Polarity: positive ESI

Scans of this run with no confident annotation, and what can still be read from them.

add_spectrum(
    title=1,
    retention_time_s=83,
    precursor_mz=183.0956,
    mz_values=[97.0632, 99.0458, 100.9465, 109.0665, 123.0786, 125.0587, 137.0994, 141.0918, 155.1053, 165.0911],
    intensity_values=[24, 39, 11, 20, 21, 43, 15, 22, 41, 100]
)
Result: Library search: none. No confident formula.

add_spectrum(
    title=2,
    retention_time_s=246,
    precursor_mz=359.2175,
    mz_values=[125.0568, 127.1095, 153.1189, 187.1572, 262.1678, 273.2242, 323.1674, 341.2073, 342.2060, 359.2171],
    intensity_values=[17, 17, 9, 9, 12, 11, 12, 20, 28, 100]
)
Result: Best ion formula, uncertain: C20H32NaO4+. This scan alone may not settle the call.

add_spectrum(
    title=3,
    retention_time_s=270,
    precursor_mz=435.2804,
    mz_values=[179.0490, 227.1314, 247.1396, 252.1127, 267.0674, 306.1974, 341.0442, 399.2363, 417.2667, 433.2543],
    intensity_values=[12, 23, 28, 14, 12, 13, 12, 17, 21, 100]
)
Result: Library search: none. No confident formula.

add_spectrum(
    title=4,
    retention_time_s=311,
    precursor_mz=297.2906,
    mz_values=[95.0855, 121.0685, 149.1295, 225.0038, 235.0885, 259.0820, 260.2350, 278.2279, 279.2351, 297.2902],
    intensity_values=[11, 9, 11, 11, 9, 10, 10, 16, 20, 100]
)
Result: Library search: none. No confident formula. By mass alone: 95.0855 C7H11+.

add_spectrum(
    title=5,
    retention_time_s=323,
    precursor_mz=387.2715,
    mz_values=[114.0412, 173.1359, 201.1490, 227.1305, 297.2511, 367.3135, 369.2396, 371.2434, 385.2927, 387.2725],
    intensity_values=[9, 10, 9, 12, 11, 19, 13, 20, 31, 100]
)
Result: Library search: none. No confident formula.

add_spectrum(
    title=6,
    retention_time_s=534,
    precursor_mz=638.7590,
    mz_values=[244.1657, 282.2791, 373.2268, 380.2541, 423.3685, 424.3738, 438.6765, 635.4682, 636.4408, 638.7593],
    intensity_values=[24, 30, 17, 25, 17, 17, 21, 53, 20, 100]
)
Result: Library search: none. No confident formula.
